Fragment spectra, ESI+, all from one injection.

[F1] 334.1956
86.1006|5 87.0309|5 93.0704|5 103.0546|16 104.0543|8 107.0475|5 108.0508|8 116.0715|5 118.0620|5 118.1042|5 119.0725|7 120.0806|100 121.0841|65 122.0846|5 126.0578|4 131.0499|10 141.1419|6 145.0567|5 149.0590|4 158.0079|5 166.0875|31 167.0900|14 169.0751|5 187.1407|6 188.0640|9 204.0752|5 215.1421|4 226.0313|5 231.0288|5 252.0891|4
Fragments with one fitting formula: 120.0806 C8H10N+, 103.0546 C8H7+. Eluted at 54 s.

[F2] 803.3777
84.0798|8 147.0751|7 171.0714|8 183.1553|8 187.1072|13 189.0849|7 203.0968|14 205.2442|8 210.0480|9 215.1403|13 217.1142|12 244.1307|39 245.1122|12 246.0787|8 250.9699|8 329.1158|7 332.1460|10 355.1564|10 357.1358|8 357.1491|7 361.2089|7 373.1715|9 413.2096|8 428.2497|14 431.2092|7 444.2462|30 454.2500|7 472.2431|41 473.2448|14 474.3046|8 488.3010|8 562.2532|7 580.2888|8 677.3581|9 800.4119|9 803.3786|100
Fragments with one fitting formula: 147.0751 C5H11N2O3+, 84.0798 C5H10N+. Eluted at 160 s.

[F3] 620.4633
86.0969|15(C5H12N+) 87.0439|14(C4H7O2+) 95.0833|12 97.0610|11 101.8624|11 119.0958|15 131.1033|10 155.0080|19 158.0880|14 165.1230|12 179.1787|10(C13H23+) 184.0724|14(C5H15NO4P+) 197.1879|21(C13H25O+) 201.0649|13 215.1983|10(C13H27O2+) 225.1476|11(C13H21O3+) 242.2758|10 253.2646|11 265.2533|29(C18H33O+) 271.1009|10 271.2246|100(C16H31O3+) 271.2609|14(C17H35O2+) 273.2392|27(C16H33O3+) 283.2641|13(C18H35O2+) 299.0516|13 313.2982|10 316.7985|13 332.8227|11 350.2378|18 351.2476|21 351.3184|11 367.3287|10 473.2229|11 479.4297|10 617.4512|14 617.5797|10
Ion formula probably C33H67NO7P+. Eluted at 521 s.

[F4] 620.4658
77.0567|9 83.0859|10(C6H11+) 91.0545|10(C7H7+) 99.8502|9 121.1046|8 130.0812|9 149.1326|8(C11H17+) 176.0739|8 177.1359|10 183.0017|8 211.1359|8 215.2058|10 240.2395|9 240.8550|9 252.2693|17(C17H34N+) 265.2528|16(C18H33O+) 266.2513|10 267.2549|10 271.2247|100(C16H31O3+) 272.2314|22 273.2330|11 277.2136|8(C18H29O2+) 305.1747|8(C18H25O4+) 313.2671|8 340.2957|9 350.2471|18(C17H37NO4P+) 351.1923|8(C16H32O6P+) 351.2855|10(C22H39O3+) 352.2325|8 424.3075|8 433.3226|8 479.4553|13 568.1522|8 573.3591|12 605.5463|9 617.5016|9
Ion formula probably C33H67NO7P+. Class: Glycerophospholipids. Eluted at 554 s.

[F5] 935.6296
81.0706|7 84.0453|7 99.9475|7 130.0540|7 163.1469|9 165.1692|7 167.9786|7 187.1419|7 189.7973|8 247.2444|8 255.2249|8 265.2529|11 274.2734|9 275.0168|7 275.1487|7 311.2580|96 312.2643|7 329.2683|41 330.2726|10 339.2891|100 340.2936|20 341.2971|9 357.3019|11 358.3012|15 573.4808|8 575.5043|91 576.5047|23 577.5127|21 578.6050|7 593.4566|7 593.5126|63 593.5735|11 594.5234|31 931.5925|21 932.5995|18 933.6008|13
Fragments with one fitting formula: 84.0453 C4H6NO+, 81.0706 C6H9+. Eluted at 560 s.

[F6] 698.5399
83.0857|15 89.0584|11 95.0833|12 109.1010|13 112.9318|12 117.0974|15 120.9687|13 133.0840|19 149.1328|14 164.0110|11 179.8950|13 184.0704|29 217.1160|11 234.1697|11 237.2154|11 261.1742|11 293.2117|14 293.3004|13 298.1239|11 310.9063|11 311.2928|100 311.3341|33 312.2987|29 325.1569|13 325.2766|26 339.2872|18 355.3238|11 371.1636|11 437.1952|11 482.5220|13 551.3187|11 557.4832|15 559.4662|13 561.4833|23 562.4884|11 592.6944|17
Ion formula probably C36H76NO11+. Eluted at 571 s.

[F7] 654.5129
94.0606|9 94.8586|9 105.0570|7 125.0963|7(C8H13O+) 133.0846|20 164.0060|6 169.1423|6 185.1698|6 193.0756|5 221.1387|5 255.1155|6 263.1313|7 279.1195|9(C15H19O5+) 304.1817|9 309.8803|9 311.2930|100(C20H39O2+) 311.3568|9 311.8466|5 312.2957|32 313.2700|6(C19H37O3+) 324.1470|6 331.8478|7 373.3423|6 382.0114|6 385.1768|5 403.3525|5 416.0349|6 428.1522|6 509.4461|5 517.3013|6 556.4091|5 637.3477|6 637.4818|9(C34H69O10+ (loss of NH3)) 638.4950|8 639.4824|6 654.5037|14
Ion C34H72NO10+, likely [M+NH4]+ of C34H68O10; structure open. Eluted at 572 s.
Possible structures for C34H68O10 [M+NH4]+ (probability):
  CCCCCCCCCCCCCCCCCC(=O)OCCOCCOCCOCCOCCOCCOCCOCCO 43%
  none of these 57%

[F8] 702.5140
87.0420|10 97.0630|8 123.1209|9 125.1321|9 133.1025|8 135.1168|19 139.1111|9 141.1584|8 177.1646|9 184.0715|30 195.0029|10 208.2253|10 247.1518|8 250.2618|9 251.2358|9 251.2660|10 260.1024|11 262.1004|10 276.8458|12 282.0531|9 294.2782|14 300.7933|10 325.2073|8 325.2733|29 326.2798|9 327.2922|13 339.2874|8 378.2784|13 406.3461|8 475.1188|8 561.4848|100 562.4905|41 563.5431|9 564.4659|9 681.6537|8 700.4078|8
Fragments with one fitting formula: 135.1168 C10H15+, 125.1321 C9H17+. Eluted at 582 s.

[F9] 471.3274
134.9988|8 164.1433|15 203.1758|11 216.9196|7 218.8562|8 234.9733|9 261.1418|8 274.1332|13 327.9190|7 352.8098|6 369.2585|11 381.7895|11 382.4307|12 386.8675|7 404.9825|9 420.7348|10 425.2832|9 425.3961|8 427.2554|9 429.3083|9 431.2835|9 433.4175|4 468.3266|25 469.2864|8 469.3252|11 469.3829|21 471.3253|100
Precursor loses C2H6O to 425.2832. Fragments with one fitting formula: 164.1433 C11H18N+. Eluted at 662 s.

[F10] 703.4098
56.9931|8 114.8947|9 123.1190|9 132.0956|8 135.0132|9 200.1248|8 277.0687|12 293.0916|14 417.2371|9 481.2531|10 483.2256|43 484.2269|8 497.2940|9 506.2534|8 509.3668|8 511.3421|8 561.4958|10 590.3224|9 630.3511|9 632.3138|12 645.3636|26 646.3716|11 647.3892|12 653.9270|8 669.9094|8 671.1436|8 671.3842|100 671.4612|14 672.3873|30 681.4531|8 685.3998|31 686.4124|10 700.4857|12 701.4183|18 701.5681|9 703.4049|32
Precursor loses H2O to 685.3998, CH4O to 671.3842. Eluted at 678 s.

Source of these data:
Organism listed for the study: Homo sapiens
MS platform: maXis
Preparation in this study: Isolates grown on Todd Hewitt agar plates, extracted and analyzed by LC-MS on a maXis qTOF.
Medium: Todd Hewitt agar
Material: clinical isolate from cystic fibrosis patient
Project: CF Strains Todd Hewitt Agar
Repository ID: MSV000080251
